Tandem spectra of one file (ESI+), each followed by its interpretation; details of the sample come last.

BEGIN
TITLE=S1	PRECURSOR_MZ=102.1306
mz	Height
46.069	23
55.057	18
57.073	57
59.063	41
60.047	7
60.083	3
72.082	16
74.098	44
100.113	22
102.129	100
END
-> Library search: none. No formula scored well. Mass differences fit C2H7N to 57.073, C4H8 to 46.069. Retention 854 s.

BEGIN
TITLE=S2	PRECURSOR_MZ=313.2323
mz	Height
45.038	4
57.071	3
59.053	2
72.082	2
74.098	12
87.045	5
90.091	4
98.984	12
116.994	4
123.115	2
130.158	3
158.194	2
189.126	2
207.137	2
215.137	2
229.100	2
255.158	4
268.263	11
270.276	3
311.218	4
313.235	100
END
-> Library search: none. No formula scored well. Small ions: 130.158 C8H20N+, 90.091 C4H12NO+. Retention 744 s.

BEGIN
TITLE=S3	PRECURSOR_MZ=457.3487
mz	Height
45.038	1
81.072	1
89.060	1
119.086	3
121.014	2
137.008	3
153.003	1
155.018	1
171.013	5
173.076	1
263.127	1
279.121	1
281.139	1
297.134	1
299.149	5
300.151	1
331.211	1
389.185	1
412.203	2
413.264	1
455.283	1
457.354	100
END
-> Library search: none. No formula scored well. Small ions: 119.086 C9H11+, 89.060 C4H9O2+. Retention 584 s.

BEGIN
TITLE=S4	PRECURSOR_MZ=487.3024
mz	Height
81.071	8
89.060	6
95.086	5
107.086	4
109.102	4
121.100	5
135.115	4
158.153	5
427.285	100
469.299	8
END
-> Fragments: 95.086 C7H11+, 81.071 C6H9+. C27H44NaO6+; most likely C27H44O6 as [M+Na]+. No structure assigned. (p = 0.83). Retention 570 s.

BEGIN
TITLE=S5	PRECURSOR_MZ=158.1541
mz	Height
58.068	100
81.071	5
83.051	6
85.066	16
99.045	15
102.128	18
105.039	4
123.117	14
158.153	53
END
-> The ion is C9H20NO+. A better scan would help confirm this. Some main peaks are unassigned, so the spectrum may be mixed. Retention 591 s.

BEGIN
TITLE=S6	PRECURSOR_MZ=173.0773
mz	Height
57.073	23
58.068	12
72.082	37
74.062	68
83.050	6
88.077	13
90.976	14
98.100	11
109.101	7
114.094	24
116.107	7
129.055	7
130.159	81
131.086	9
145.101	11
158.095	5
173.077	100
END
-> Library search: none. No formula scored well. Small ions: 88.077 C4H10NO+. Retention 710 s.

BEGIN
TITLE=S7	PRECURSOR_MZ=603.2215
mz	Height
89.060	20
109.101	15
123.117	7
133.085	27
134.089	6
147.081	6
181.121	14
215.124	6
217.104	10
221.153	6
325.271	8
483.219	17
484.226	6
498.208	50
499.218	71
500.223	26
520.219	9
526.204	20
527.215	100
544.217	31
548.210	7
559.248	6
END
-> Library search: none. No formula scored well. Small ions: 123.117 C9H15+, 109.101 C8H13+, 89.060 C4H9O2+. Often a marker: 89.060 (polyethylene glycol unit); isomers are possible. Retention 601 s.

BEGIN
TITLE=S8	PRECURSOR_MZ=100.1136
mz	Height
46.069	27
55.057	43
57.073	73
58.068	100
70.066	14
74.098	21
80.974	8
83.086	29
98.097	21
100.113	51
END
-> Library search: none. No formula scored well. Mass differences fit C3H6 to 58.068, C2H7N to 55.057. Small ions: 98.097 C6H12N+, 83.086 C6H11+, 70.066 C4H8N+. Retention 842 s.

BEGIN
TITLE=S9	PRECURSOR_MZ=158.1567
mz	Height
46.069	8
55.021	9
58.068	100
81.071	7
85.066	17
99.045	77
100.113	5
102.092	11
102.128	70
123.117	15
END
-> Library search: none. No formula scored well. Small ions: 85.066 C5H9O+. Retention 801 s.

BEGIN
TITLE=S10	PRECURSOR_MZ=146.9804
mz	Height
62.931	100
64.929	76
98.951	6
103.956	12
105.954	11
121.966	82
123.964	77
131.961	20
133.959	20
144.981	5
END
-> Likely inorganic or metal-containing ion. (p = 0.80). Retention 745 s.

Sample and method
Organism: Taonia atomaria
Acquired on: LCMS-qTOF
Preparation in this study: Algal surface extracted for 5 s in methanol; analysed by LC-qTOF mass spectrometry.
Extract: methanol, 5 s surface dip
Material: algal surface extract
Title: Taonia atomaria EMPREINTES project
Keywords: Seaweed Surface Metabolomics
